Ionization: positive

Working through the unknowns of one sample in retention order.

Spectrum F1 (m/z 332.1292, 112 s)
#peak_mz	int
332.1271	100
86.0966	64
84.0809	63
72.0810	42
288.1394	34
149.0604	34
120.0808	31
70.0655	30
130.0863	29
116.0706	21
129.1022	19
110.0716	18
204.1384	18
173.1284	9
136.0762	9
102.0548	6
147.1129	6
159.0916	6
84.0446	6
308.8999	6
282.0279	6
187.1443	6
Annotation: Precursor loses CO2 to 288.1394. By mass alone: 147.1129 C6H15N2O2+, 136.0762 C8H10NO+, 130.0863 C6H12NO2+, 129.1022 C6H13N2O+, 120.0808 C8H10N+, 116.0706 C5H10NO2+, 102.0548 C4H8NO2+, 86.0966 C5H12N+, 84.0809 C5H10N+, 84.0446 C4H6NO+, 72.0810 C4H10N+, 70.0655 C4H8N+.

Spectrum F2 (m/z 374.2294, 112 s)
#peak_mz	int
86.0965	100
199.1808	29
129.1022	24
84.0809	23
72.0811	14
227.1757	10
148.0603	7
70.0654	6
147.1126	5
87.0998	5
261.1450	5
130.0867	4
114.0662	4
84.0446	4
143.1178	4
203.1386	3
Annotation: [M+H]+ of C17H31N3O6; a weak lead is Ile-Ile-Glu, CCC(C)C(N)C(=O)NC(C(=O)NC(CCC(=O)O)C(=O)O)C(C)CC or something close to it. Confidence 0.51.
Annotated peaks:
70.0654 = C4H8N+
72.0811 = C4H10N+
84.0446 = C4H6NO+
84.0809 = C5H10N+
86.0965 = C5H12N+
114.0662 = C4H8N3O+
129.1022 = C6H13N2O+
130.0867 = C6H12NO2+
147.1126 = C6H15N2O2+
148.0603 = C5H10NO4+
199.1808 = C11H23N2O+ loss of C6H9NO5
227.1757 = C12H23N2O2+ loss of C5H9NO4
261.1450 = C11H21N2O5+ loss of C6H11NO
Candidates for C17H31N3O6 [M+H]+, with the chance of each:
Ile-Ile-Glu, CCC(C)C(N)C(=O)NC(C(=O)NC(CCC(=O)O)C(=O)O)C(C)CC: 16%
Leu-Leu-Glu, CC(C)CC(N)C(=O)NC(CC(C)C)C(=O)NC(CCC(=O)O)C(=O)O: 10%
Ile-Leu-Glu, CCC(C)C(N)C(=O)NC(CC(C)C)C(=O)NC(CCC(=O)O)C(=O)O: 7%
Leu-Ile-Glu, CCC(C)C(NC(=O)C(N)CC(C)C)C(=O)NC(CCC(=O)O)C(=O)O: 5%
not listed: 62%

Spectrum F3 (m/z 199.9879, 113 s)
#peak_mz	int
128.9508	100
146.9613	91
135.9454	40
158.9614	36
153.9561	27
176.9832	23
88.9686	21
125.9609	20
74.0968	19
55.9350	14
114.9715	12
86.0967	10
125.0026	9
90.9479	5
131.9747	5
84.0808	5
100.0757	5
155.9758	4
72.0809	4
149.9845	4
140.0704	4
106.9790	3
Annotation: Reads as inorganic or metal-containing ion. Confidence 0.80.

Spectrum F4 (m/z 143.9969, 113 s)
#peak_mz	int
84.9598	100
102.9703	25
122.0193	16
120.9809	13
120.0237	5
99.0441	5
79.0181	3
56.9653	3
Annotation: Reads as inorganic or metal-containing ion. Confidence 0.80.

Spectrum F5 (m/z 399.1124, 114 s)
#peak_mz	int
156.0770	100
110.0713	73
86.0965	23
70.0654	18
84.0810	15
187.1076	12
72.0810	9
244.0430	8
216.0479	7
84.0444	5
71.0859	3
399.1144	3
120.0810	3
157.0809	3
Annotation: Candidate ion formulas, none certain: C19H19N4O4S+ (score 0.22, explains 95%). By mass alone: 110.0713 C5H8N3+, 86.0965 C5H12N+, 84.0810 C5H10N+, 72.0810 C4H10N+, 70.0654 C4H8N+.

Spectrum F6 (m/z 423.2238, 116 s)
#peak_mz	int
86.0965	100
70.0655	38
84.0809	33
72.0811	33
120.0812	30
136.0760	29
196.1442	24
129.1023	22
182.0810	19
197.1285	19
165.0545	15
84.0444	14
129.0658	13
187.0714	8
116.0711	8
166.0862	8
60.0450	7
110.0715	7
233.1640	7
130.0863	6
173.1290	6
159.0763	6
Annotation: [M+H]+ of C20H30N4O6; a weak lead is Ile-Gln-Tyr, CCC(C)C(N)C(=O)NC(CCC(N)=O)C(=O)NC(Cc1ccc(O)cc1)C(=O)O or something close to it. This scan alone may not settle the call. Confidence 0.51.
Annotated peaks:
60.0450 = C2H6NO+
70.0655 = C4H8N+
72.0811 = C4H10N+
84.0444 = C4H6NO+
84.0809 = C5H10N+
86.0965 = C5H12N+
110.0715 = C5H8N3+
116.0711 = C5H10NO2+
120.0812 = C8H10N+
129.0658 = C5H9N2O2+
129.1023 = C6H13N2O+
130.0863 = C6H12NO2+
136.0760 = C8H10NO+
159.0763 = C6H11N2O3+
165.0545 = C9H9O3+
166.0862 = C9H12NO2+
173.1290 = C8H17N2O2+
182.0810 = C9H12NO3+
187.0714 = C7H11N2O4+
196.1442 = C10H18N3O+
197.1285 = C10H17N2O2+
233.1640 = C14H21N2O+ loss of C6H10N2O5
Candidates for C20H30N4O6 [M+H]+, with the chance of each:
Ile-Gln-Tyr, CCC(C)C(N)C(=O)NC(CCC(N)=O)C(=O)NC(Cc1ccc(O)cc1)C(=O)O: 18%
Leu-Gln-Tyr, CC(C)CC(N)C(=O)NC(CCC(N)=O)C(=O)NC(Cc1ccc(O)cc1)C(=O)O: 3%
not listed: 79%

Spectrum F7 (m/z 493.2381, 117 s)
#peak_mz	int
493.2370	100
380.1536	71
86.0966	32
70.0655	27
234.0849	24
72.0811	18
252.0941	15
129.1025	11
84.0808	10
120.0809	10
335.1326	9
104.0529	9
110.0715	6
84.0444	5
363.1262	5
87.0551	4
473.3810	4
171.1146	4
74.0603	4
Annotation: Best ion formula, uncertain: C20H34N6NaO7+. Confidence 0.66.
Annotated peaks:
70.0655 = C4H8N+
72.0811 = C4H10N+
74.0603 = C3H8NO+
84.0444 = C4H6NO+
84.0808 = C5H10N+
86.0966 = C5H12N+
87.0551 = C3H7N2O+
110.0715 = C5H8N3+
120.0809 = C8H10N+
129.1025 = C6H13N2O+
234.0849 = C9H13N3NaO3+
252.0941 = C6H14N5O6+
363.1262 = C14H20N4NaO6+ loss of C6H14N2O
380.1536 = C14H23N5NaO6+ loss of C6H11NO
493.2370 = precursor

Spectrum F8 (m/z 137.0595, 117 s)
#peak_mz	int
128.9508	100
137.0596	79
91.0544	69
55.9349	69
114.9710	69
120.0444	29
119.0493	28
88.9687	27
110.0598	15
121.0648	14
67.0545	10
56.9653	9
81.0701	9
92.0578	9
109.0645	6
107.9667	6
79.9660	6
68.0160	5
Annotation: Composition C8H9O2+; not identified further.
